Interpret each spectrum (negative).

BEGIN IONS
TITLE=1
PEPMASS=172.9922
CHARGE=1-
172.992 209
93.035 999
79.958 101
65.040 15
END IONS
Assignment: C6H5O4S-; most likely C6H6O4S as [M-H]-. No structure assigned. (p = 0.87). Eluted at 1.1 min. Collision energy 53.
Peak formulas, by exact mass: 172.992 C6H5O4S- (precursor); 93.035 C6H5O- (SO3 lost)
Ranked candidates for C6H6O4S [M-H]-: O-phenolsulfonic acid, O=S(=O)(O)c1ccccc1O (20%); Phenylsulfate, O=S(=O)(O)Oc1ccccc1 (18%); Phenolsulfonic acid, O=S(=O)(O)c1ccc(O)cc1 (9%); m-Phenolsulfonic acid, O=S(=O)(O)c1cccc(O)c1 (9%); 4-oxocyclohexa-1,5-diene-1-sulfonic acid, O=C1C=CC(S(=O)(=O)O)=CC1 (8%); none of these (36%)

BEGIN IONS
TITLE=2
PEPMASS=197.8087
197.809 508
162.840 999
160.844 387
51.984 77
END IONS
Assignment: Likely inorganic or metal-containing ion. This scan alone may not settle the call. (p = 0.78). Eluted at 1.1 min. Collision energy 53.

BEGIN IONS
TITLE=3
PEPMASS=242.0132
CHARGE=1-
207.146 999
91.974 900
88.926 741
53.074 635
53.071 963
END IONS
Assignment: Tentative composition C9H8NO5S-. This scan alone may not settle the call. Some main peaks are unassigned, so the spectrum may be mixed. Eluted at 1.1 min. Collision energy 53.

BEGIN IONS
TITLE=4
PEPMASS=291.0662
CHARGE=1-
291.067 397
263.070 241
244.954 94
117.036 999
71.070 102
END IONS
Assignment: Likely Polyporic acid, O=C1C(O)=C(c2ccccc2)C(=O)C(O)=C1c1ccccc1 (C18H12O4, [M-H]-). (p = 0.84). Eluted at 1.1 min. Collision energy 53.
Peak formulas, by exact mass: 291.067 C18H11O4- (precursor); 117.036 C8H5O- (C10H6O3 lost)
Ranked candidates for C18H12O4 [M-H]-: Polyporic acid, O=C1C(O)=C(c2ccccc2)C(=O)C(O)=C1c1ccccc1 (84%); none of these (16%)

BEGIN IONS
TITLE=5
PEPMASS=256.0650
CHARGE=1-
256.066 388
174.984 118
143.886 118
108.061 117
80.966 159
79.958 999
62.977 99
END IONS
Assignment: Ranked ion formulas (unconfirmed): C11H14NO4S- 0.35. Eluted at 1.2 min. Collision energy 53.

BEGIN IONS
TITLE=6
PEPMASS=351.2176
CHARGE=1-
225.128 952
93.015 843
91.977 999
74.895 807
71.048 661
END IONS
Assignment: Ion formula C20H31O5-; adduct and structure open. This scan alone may not settle the call. Some main peaks are unassigned, so the spectrum may be mixed. Eluted at 1.2 min. Collision energy 53.

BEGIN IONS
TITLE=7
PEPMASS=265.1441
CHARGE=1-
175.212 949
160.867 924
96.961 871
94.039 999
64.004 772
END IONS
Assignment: Tentative composition C15H21O4-. Some main peaks are unassigned, so the spectrum may be mixed. Eluted at 1.2 min. Collision energy 53.

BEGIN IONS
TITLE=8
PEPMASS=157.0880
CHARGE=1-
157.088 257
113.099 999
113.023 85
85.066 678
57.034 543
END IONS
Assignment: Tentative composition C8H13O3-. (p = 0.81). Eluted at 1.3 min. Collision energy 53.
Peak formulas, by exact mass: 157.088 C8H13O3- (precursor); 85.066 C5H9O- (C3H4O2 lost); 57.034 C3H5O- (C5H8O2 lost)
Ranked candidates for C8H14O3 [M-H]-: 3-Oxooctanoic acid, CCCCCC(=O)CC(=O)O (9%); 3-Oxovalproic acid, CCCC(C(=O)O)C(=O)CC (4%); none of these (87%)

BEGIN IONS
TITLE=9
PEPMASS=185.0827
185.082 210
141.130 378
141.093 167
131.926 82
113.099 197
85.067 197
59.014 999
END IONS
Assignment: Unassigned. The spectrum may be mixed. Eluted at 1.3 min. Collision energy 53.

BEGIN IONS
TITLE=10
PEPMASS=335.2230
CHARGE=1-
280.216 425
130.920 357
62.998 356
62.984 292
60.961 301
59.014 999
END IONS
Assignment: Tentative composition C20H31O4-. Some main peaks are unassigned, so the spectrum may be mixed. Eluted at 1.3 min. Collision energy 53.

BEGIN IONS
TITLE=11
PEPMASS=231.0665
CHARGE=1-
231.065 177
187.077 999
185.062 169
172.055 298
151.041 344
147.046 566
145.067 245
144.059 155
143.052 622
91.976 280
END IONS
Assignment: Mass differences fit CO2 to 187.077, CH2O2 to 185.062, C3H2O3 to 145.067. Eluted at 1.3 min. Collision energy 53.

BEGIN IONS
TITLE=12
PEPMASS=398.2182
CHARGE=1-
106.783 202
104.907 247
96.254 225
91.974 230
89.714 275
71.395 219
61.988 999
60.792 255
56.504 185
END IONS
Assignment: Tentative composition C20H32NO7-. Some main peaks are unassigned, so the spectrum may be mixed. Eluted at 1.3 min. Collision energy 53.

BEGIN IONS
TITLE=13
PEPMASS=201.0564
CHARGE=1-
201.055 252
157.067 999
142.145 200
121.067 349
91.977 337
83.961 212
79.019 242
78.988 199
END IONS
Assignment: Tentative composition C12H9O3-. Eluted at 1.3 min. Collision energy 53.

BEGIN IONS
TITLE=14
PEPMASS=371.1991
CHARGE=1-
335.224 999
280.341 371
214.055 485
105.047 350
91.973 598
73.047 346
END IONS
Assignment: Tentative composition C20H32ClO4-. This scan alone may not settle the call. Some main peaks are unassigned, so the spectrum may be mixed. Eluted at 1.3 min. Collision energy 53.

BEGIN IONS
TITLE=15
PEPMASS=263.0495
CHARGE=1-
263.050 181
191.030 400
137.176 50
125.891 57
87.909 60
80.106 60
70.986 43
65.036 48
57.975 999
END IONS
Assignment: C12H11N2O3S-; most likely C12H12N2O3S as [M-H]-. No structure assigned. This scan alone may not settle the call. (p = 0.72). Eluted at 1.3 min. Collision energy 53.
Peak formulas, by exact mass: 263.050 C12H11N2O3S- (precursor); 191.030 C9H7N2OS- (C3H4O2 lost); 57.975 CNS-

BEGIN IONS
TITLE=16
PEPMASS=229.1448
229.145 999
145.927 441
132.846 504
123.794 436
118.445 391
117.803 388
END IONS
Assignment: Tentative composition C12H21O4-. This scan alone may not settle the call. Some main peaks are unassigned, so the spectrum may be mixed. Eluted at 1.3 min. Collision energy 53.

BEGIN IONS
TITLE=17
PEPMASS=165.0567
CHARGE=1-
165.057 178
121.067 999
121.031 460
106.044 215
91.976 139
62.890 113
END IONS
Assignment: Tentative composition C9H9O3-. (p = 0.77). Eluted at 1.3 min. Collision energy 53.
Peak formulas, by exact mass: 165.057 C9H9O3- (precursor); 121.067 C8H9O- (CO2 lost)

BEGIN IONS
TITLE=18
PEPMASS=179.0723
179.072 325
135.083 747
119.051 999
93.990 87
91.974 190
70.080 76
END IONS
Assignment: Tentative composition C10H11O3-. (p = 0.76). Eluted at 1.3 min. Collision energy 53.
Peak formulas, by exact mass: 179.072 C10H11O3- (precursor); 119.051 C8H7O- (C2H4O2 lost)

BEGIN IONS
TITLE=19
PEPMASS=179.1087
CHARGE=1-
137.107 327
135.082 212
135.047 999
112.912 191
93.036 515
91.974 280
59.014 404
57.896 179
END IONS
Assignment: Unknown. Eluted at 1.4 min. Collision energy 53.

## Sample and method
Species: Rattus norvegicus
MS platform: Thermo Q Exactive Orbitrap
Health: control (group housed)
Material: serum
Time: 3 weeks treatment
Treatment: vehicle (saline)
Sample metadata: chromatography: HILIC; SeQuant ZIC-HILIC (150 x 2.1mm,5um); group: Control
Data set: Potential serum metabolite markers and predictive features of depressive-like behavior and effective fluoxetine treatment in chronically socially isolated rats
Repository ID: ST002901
